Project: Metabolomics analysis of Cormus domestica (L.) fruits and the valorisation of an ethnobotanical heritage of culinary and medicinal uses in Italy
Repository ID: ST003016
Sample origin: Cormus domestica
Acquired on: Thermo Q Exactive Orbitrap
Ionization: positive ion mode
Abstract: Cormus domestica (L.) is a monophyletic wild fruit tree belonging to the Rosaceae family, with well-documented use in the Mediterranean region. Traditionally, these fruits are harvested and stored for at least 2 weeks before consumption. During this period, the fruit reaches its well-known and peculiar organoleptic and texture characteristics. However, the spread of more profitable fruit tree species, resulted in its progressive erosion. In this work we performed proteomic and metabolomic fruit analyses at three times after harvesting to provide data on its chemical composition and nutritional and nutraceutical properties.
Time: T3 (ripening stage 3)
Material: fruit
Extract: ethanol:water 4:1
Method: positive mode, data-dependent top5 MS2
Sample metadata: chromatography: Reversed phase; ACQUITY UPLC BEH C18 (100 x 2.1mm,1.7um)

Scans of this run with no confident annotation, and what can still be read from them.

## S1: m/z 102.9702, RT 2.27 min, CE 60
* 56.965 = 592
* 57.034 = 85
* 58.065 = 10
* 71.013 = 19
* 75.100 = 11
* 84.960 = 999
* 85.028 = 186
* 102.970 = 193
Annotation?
Likely inorganic or metal-containing ion. Confidence 0.80. The spectrum may be mixed.

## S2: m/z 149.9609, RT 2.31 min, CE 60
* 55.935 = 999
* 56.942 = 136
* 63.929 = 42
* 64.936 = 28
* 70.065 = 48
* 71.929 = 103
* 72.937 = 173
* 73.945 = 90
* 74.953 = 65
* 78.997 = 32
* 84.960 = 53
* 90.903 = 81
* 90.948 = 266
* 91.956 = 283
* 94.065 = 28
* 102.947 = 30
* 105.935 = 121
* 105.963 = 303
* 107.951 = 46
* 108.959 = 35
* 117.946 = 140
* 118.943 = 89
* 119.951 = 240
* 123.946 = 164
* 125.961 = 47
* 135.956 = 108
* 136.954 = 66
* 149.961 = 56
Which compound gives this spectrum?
Likely inorganic or metal-containing ion. Confidence 0.80.

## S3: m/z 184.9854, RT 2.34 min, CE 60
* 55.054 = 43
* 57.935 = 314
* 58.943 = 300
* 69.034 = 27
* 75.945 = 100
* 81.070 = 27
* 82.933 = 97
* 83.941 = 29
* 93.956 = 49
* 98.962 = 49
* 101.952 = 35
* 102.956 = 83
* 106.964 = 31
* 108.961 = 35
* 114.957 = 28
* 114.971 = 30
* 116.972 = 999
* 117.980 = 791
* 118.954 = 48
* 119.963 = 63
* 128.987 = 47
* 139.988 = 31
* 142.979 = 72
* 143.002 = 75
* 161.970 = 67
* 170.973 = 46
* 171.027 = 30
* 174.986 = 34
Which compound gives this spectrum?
Likely inorganic or metal-containing ion. Confidence 0.65. The spectrum may be mixed.

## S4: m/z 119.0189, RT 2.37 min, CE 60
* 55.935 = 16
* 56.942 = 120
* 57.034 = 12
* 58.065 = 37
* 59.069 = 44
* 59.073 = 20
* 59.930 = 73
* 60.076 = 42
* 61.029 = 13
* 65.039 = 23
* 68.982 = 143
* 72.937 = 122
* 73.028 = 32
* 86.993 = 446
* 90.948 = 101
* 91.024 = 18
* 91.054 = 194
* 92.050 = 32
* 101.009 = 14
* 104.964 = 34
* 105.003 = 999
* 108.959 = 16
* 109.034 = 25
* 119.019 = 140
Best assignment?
Probably not a sample metabolite as such: magnesium adduct ion, MgC2H7O4+. Confidence 0.82. The spectrum may be mixed.

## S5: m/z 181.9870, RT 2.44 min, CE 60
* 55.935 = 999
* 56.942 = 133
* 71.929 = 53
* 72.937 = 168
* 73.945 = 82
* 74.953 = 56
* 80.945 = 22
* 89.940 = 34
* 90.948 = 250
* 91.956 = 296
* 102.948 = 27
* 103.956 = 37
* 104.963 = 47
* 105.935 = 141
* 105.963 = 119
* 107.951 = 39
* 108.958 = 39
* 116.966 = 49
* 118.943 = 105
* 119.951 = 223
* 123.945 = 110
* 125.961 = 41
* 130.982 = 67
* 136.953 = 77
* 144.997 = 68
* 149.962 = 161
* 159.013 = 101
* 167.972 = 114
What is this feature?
Likely inorganic or metal-containing ion. Confidence 0.80.

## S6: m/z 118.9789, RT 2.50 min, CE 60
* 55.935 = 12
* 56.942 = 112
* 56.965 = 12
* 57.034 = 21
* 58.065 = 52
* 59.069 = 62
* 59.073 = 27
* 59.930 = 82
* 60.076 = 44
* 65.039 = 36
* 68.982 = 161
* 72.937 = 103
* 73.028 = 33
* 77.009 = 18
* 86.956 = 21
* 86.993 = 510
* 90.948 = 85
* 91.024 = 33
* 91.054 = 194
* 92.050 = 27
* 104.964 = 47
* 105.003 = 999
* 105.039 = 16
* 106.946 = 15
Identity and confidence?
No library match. No confident formula. The spectrum may be mixed.

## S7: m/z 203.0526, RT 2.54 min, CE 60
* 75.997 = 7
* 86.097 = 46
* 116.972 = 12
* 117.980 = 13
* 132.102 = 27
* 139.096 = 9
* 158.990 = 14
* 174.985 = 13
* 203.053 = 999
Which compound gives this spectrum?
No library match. No confident formula.

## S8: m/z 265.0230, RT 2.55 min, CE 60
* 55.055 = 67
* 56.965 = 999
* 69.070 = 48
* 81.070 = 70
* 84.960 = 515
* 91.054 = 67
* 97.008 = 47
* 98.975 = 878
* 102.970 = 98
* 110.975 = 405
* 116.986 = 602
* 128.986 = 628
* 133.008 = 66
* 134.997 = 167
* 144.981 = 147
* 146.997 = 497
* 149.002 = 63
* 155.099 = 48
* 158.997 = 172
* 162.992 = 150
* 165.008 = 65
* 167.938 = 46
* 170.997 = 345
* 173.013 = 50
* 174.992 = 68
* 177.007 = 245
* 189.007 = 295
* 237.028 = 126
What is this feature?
Probably not a sample metabolite as such: calcium adduct ion, CaC7H13O8+. Confidence 0.84.

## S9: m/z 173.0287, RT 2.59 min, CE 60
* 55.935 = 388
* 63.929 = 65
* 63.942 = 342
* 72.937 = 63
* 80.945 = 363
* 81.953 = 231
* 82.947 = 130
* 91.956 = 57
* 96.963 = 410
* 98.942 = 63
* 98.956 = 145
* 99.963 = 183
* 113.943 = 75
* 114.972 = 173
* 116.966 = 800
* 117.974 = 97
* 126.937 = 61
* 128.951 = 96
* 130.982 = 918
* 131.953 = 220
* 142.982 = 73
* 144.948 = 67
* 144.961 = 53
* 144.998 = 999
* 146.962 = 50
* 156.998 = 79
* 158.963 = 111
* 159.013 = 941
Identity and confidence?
Likely inorganic or metal-containing ion. Confidence 0.80. The spectrum may be mixed.

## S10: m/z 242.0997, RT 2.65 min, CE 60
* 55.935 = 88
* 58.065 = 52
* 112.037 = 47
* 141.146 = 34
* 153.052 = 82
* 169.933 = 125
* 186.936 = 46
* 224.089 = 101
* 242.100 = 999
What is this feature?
Tentatively pantothenic acid, CC(C)(CO)C(O)C(=O)NCCC(=O)O (C9H17NO5, [M+Na]+).

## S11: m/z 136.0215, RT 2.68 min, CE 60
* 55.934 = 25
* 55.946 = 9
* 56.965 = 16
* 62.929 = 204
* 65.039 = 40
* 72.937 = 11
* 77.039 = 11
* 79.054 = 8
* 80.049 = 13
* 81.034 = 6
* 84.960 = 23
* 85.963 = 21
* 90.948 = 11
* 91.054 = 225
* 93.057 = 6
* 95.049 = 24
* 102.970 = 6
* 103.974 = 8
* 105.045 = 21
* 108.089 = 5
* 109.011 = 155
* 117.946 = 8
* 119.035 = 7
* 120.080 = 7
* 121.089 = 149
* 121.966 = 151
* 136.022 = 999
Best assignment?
Tentative composition C7H6NS+. The spectrum may be mixed.

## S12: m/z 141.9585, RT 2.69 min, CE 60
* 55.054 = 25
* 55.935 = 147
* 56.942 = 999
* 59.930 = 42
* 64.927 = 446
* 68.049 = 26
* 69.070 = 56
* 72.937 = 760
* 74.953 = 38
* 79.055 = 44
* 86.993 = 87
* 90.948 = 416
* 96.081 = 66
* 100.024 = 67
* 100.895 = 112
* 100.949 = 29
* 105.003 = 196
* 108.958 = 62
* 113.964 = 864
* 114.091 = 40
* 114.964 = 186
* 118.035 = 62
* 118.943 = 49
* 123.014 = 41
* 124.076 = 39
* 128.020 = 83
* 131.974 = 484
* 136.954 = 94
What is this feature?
Likely inorganic or metal-containing ion. Confidence 0.80.

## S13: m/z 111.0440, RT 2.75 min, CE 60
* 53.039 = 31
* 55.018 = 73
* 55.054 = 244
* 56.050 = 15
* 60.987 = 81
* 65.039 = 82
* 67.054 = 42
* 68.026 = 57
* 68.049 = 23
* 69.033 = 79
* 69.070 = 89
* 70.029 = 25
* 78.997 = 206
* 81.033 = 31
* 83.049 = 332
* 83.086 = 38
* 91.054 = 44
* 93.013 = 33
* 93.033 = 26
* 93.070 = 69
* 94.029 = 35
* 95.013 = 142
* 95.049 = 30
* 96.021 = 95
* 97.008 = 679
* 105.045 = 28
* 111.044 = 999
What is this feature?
Likely formula C6H6O2 ([M+H]+, ion C6H7O2+).

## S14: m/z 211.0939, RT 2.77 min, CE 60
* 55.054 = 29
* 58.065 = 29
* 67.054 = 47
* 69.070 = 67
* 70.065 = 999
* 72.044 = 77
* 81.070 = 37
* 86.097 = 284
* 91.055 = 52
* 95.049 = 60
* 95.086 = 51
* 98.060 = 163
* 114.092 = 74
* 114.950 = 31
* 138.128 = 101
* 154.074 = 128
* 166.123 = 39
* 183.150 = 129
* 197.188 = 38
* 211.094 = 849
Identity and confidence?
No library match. No confident formula. By mass alone: 95.086 C7H11+, 72.044 C3H6NO+, 70.065 C4H8N+, 69.070 C5H9+. Possible markers: 70.065 (proline immonium).

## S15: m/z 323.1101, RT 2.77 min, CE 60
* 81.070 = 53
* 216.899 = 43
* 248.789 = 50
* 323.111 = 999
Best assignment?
Composition C14H20NaO7+; not identified further. This ion alone may not settle the call.

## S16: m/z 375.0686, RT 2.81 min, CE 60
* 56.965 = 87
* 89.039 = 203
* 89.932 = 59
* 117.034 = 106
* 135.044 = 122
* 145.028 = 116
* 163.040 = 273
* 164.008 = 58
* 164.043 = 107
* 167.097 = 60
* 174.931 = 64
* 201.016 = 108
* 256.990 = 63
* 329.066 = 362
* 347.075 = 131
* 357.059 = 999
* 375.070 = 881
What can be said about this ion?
Likely formula C16H16O9 ([M+Na]+, ion C16H16NaO9+). Confidence 0.89.
Candidates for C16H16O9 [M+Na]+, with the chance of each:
Chlorogenoquinone (Not validated), O=C(C=CC1=CC(=O)C(=O)C=C1)OC1CC(O)(C(=O)O)CC(O)C1O (0.15)
not listed (0.85)
Assigned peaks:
375.070 C16H16NaO9+ (precursor)
357.059 C16H14NaO8+ (H2O lost)
347.075 C15H16NaO8+ (CO lost)
256.990 C7H6NaO9+ (C9H10 lost)
201.016 C9H6NaO4+ (C7H10O5 lost)
163.040 C9H7O3+
145.028 C9H5O2+
135.044 C8H7O2+
117.034 C8H5O+
89.039 C7H5+

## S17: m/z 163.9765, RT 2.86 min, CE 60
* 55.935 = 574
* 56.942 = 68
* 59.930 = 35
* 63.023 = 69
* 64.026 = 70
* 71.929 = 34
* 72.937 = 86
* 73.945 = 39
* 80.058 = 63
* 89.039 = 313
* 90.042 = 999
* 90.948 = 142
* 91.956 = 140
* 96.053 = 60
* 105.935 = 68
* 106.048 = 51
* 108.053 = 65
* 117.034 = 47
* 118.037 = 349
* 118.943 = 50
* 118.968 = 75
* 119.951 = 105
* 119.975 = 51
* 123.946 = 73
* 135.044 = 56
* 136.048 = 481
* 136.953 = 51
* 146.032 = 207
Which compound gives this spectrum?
Likely inorganic or metal-containing ion. Confidence 0.80. The spectrum may be mixed.

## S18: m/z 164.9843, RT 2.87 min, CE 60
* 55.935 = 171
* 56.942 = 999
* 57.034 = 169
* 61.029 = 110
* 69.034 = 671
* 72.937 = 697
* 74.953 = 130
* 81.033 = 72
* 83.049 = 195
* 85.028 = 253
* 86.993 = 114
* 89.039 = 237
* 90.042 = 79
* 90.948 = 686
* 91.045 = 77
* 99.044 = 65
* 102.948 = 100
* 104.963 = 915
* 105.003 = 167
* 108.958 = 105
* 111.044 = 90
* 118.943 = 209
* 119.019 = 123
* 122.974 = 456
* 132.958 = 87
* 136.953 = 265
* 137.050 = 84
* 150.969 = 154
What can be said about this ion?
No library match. No confident formula. Mass differences fit C2H2O to 122.974, C2H4O2 to 104.963. By mass alone: 85.028 C4H5O2+, 69.034 C4H5O+, 61.029 C2H5O2+, 57.034 C3H5O+. The spectrum may be mixed.

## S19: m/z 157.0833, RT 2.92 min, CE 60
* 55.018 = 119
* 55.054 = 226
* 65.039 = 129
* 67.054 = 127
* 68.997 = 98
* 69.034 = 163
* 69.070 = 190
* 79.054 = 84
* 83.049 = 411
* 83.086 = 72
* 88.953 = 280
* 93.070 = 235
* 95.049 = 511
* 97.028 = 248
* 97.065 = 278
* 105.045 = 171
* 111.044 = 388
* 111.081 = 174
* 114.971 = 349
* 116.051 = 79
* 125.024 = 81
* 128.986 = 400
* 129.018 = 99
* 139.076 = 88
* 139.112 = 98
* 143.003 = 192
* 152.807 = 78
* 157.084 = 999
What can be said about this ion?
Tentative composition C6H14NaO3+. The call may need more than this one scan.
